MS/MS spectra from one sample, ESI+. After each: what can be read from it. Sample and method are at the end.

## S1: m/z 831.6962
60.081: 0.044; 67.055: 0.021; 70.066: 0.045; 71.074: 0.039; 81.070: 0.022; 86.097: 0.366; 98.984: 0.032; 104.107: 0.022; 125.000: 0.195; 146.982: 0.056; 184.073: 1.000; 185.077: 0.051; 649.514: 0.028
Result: Tentative composition C47H96N2O7P+. Another ion of the same compound would help confirm this. tR 5.8 min.
Assigned peaks: 184.073 = C5H15NO4P+ | 125.000 = C2H6O4P+ | 86.097 = C5H12N+ | 70.066 = C4H8N+ | 60.081 = C3H10N+

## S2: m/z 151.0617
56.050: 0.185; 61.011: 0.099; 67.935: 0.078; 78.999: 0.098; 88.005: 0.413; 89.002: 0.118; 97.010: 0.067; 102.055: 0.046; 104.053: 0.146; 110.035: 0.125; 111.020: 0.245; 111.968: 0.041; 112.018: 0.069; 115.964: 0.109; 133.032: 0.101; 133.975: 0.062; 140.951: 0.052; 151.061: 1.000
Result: Tentative composition C6H7N4O+. This scan alone may not settle the call. tR 5.8 min.

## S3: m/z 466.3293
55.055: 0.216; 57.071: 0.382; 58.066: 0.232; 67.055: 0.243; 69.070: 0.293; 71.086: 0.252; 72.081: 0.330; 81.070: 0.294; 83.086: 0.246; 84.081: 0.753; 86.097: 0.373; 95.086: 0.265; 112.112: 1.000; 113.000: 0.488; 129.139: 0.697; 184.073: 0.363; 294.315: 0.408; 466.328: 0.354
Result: Low-mass fragments fit 129.139 C7H17N2+, 112.112 C7H14N+, 95.086 C7H11+, 86.097 C5H12N+, 84.081 C5H10N+, 83.086 C6H11+, 81.070 C6H9+, 72.081 C4H10N+, 71.086 C5H11+, 69.070 C5H9+, 67.055 C5H7+, 58.066 C3H8N+, 57.071 C4H9+, 55.055 C4H7+. Ranked ion formulas (unconfirmed): C25H44N3O5+, score 0.13. tR 5.8 min.

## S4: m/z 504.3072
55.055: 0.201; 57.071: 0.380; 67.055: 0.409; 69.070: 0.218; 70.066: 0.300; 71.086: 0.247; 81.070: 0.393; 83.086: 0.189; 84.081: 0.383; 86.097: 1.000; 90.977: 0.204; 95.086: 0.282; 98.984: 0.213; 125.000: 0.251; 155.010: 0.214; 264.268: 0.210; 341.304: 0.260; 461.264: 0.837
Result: Composition C23H48NNaO7P+; not identified further. Class: Glycerophospholipids. This scan alone may not settle the call. tR 5.8 min.
Assigned peaks: 461.264 = C21H43NaO7P+ | 341.304 = C21H41O3+ | 95.086 = C7H11+ | 86.097 = C5H12N+ | 84.081 = C5H10N+ | 83.086 = C6H11+ | 81.070 = C6H9+ | 71.086 = C5H11+ | 70.066 = C4H8N+ | 69.070 = C5H9+ | 67.055 = C5H7+ | 57.071 = C4H9+ | 55.055 = C4H7+

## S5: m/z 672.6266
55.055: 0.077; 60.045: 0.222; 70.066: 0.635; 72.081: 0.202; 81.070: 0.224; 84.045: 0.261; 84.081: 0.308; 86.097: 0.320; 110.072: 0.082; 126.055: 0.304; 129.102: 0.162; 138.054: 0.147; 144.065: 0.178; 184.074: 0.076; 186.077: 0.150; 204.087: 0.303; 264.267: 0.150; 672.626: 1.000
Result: A weak lead: Cer 42:1;O2, C42H83NO3, [M+Na]+. This scan alone may not settle the call. tR 5.8 min.
Assigned peaks: 672.626 = C42H83NNaO3+ (precursor) | 264.267 = C16H35NNa+ | 144.065 = C6H10NO3+ | 126.055 = C6H8NO2+ | 86.097 = C5H12N+ | 84.081 = C5H10N+ | 84.045 = C4H6NO+ | 81.070 = C6H9+ | 72.081 = C4H10N+ | 70.066 = C4H8N+ | 60.045 = C2H6NO+ | 55.055 = C4H7+

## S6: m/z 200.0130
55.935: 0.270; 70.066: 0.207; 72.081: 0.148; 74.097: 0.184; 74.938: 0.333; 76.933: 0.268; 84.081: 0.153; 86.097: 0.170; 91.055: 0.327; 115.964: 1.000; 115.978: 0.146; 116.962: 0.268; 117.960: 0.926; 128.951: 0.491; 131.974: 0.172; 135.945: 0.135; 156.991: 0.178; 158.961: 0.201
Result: Likely inorganic or metal-containing ion. tR 5.8 min.

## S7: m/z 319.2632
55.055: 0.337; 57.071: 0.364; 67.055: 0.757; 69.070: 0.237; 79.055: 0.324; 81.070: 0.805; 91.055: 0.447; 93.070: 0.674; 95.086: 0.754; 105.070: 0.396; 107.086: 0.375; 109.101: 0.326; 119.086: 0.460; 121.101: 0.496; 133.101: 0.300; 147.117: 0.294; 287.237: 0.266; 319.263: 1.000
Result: A weak lead: FA 20:3;O methyl ester, C21H36O3, [M+H-H2O]+. tR 5.8 min.
Assigned peaks: 319.263 = C21H35O2+ (precursor) | 287.237 = C20H31O+ | 147.117 = C11H15+ | 133.101 = C10H13+ | 121.101 = C9H13+ | 119.086 = C9H11+ | 109.101 = C8H13+ | 107.086 = C8H11+ | 105.070 = C8H9+ | 95.086 = C7H11+ | 93.070 = C7H9+ | 91.055 = C7H7+ | 81.070 = C6H9+ | 79.055 = C6H7+ | 69.070 = C5H9+ | 67.055 = C5H7+ | 57.071 = C4H9+ | 55.055 = C4H7+

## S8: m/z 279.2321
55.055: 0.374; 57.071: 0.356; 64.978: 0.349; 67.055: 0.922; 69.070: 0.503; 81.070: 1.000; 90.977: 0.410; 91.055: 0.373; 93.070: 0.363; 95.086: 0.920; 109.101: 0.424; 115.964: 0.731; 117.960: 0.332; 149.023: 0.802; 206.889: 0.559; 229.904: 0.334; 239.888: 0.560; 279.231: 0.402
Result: Low-mass fragments fit 109.101 C8H13+, 95.086 C7H11+, 93.070 C7H9+, 91.055 C7H7+, 81.070 C6H9+, 69.070 C5H9+, 67.055 C5H7+, 57.071 C4H9+, 55.055 C4H7+. tR 5.8 min.

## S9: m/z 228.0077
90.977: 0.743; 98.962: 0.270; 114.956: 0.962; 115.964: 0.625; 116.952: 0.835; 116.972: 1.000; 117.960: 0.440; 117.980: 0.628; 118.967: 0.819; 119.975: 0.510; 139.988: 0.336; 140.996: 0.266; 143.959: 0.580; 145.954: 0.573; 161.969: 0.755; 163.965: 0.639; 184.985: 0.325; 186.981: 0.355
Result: Likely inorganic or metal-containing ion. tR 5.8 min.

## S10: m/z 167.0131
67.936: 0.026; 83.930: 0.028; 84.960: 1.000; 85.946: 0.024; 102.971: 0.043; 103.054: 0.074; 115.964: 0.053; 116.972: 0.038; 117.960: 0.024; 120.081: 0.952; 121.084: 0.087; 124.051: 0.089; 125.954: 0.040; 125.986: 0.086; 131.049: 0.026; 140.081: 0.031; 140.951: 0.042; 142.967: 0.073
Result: Likely inorganic or metal-containing ion. This scan alone may not settle the call. tR 5.8 min.

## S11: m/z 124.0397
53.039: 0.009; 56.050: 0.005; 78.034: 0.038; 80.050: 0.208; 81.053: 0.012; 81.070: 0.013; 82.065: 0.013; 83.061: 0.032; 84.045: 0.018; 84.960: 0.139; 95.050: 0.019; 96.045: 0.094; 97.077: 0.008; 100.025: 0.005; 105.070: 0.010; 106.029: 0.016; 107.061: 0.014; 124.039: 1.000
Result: Likely nicotinic acid, O=C(O)c1cccnc1 or a close isomer (C6H5NO2, [M+H]+). Class: Pyridines and derivatives. tR 5.9 min.
Ranked candidates for C6H5NO2 [M+H]+: nicotinic acid, O=C(O)c1cccnc1 44% | none of these 56%
Assigned peaks: 124.039 = C6H6NO2+ (precursor) | 106.029 = C6H4NO+ | 96.045 = C5H6NO+ | 80.050 = C5H6N+ | 78.034 = C5H4N+ | 53.039 = C4H5+

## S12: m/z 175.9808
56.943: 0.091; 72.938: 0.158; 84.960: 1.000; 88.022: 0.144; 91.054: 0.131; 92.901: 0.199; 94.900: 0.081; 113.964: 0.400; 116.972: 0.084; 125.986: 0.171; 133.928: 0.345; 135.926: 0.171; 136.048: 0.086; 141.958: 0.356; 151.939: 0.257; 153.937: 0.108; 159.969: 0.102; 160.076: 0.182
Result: Likely inorganic or metal-containing ion. tR 5.9 min.

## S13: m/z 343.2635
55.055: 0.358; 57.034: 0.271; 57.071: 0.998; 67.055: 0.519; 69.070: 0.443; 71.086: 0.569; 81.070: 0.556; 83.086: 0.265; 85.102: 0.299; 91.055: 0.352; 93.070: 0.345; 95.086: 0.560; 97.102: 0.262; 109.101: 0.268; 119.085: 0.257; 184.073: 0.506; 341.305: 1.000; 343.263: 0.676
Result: Low-mass fragments fit 119.085 C9H11+, 109.101 C8H13+, 97.102 C7H13+, 95.086 C7H11+, 93.070 C7H9+, 91.055 C7H7+, 85.102 C6H13+, 83.086 C6H11+, 81.070 C6H9+, 71.086 C5H11+, 69.070 C5H9+, 67.055 C5H7+, 57.071 C4H9+, 57.034 C3H5O+, 55.055 C4H7+. tR 5.9 min.

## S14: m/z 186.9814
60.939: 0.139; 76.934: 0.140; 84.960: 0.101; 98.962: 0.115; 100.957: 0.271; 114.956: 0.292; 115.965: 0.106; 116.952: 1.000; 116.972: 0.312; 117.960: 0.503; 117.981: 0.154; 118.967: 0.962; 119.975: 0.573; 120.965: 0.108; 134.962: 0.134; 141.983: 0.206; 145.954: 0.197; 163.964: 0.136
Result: Likely inorganic or metal-containing ion. tR 5.9 min.

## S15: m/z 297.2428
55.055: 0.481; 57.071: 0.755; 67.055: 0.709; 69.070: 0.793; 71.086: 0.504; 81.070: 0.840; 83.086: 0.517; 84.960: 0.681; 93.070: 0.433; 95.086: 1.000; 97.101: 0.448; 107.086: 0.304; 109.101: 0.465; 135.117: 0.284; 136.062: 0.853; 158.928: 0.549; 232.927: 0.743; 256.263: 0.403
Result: Low-mass fragments fit 135.117 C10H15+, 109.101 C8H13+, 107.086 C8H11+, 97.101 C7H13+, 95.086 C7H11+, 93.070 C7H9+, 83.086 C6H11+, 81.070 C6H9+, 71.086 C5H11+, 69.070 C5H9+, 67.055 C5H7+, 57.071 C4H9+, 55.055 C4H7+. tR 5.9 min.

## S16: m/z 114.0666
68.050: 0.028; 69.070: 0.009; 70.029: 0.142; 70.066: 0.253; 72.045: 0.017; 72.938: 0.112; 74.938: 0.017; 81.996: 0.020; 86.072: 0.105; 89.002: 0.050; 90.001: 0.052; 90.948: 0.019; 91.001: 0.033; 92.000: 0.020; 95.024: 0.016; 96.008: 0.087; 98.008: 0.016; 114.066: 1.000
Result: Tentative composition C4H8N3O+. tR 5.9 min.

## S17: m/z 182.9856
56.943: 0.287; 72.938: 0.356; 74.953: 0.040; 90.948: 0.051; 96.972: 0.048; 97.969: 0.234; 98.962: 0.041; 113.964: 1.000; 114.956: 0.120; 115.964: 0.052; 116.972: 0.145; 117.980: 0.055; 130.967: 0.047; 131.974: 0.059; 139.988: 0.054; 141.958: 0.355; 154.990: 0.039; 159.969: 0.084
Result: Likely inorganic or metal-containing ion. tR 5.9 min.

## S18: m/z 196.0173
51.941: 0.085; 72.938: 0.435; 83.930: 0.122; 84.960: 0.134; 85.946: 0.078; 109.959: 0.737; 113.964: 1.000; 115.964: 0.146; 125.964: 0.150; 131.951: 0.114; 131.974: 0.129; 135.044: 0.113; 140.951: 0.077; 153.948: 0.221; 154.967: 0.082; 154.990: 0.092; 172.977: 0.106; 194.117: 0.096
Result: Likely inorganic or metal-containing ion. tR 5.9 min.

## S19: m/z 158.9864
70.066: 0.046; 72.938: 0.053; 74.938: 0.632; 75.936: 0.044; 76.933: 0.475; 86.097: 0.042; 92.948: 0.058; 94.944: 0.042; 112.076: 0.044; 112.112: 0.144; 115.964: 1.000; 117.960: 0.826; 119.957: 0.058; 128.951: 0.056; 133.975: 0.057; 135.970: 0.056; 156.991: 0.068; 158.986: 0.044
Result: Likely inorganic or metal-containing ion. tR 5.9 min.

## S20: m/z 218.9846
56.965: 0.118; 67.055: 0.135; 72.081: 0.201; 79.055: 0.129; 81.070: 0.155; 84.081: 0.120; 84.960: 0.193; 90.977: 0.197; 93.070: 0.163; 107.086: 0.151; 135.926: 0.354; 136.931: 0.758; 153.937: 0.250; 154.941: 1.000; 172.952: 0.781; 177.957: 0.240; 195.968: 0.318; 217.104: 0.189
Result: Likely inorganic or metal-containing ion. This scan alone may not settle the call. tR 5.9 min.

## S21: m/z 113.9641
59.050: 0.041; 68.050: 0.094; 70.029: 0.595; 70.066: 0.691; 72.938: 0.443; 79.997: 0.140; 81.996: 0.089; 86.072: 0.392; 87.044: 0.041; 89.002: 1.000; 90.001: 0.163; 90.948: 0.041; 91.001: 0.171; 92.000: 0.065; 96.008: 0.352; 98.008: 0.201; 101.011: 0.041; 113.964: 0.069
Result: No confident match or formula. tR 5.9 min.

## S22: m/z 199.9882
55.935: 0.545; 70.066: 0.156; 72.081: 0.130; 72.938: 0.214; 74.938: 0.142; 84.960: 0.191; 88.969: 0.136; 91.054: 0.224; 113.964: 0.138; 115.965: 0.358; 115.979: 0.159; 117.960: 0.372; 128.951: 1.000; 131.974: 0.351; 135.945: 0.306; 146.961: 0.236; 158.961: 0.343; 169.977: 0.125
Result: Likely inorganic or metal-containing ion. tR 5.9 min.

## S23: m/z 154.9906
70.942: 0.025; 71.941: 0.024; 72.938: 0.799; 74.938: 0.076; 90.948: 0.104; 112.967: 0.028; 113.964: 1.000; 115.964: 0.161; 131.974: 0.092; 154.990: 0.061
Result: Likely inorganic or metal-containing ion. tR 5.9 min.

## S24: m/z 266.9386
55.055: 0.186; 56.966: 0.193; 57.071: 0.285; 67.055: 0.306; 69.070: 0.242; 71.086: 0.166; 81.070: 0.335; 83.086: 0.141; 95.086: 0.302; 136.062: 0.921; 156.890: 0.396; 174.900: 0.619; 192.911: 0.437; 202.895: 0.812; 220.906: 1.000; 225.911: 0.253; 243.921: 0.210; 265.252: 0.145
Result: Likely inorganic or metal-containing ion. This scan alone may not settle the call. tR 6.0 min.

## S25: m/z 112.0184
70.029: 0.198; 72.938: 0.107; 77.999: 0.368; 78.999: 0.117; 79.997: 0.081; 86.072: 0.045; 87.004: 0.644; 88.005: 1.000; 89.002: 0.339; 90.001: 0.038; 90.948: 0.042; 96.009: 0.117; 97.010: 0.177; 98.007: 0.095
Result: Not annotated. tR 6.0 min.

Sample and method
Species: Mus musculus
MS platform: Q Exactive Plus
Study design: Large intestine tissue from mice infected with Trypanosoma cruzi (acute stage) or uninfected was profiled by untargeted metabolomics. Infected mice were treated for 10 days with carnitine, benznidazole or vehicle to see how treatment changes the gut metabolome.
Sample: material: large intestine tissue; time: 10 days of treatment; health: acute Chagas disease (T. cruzi infected); treatment: carnitine; intestine segment position: B
Dataset: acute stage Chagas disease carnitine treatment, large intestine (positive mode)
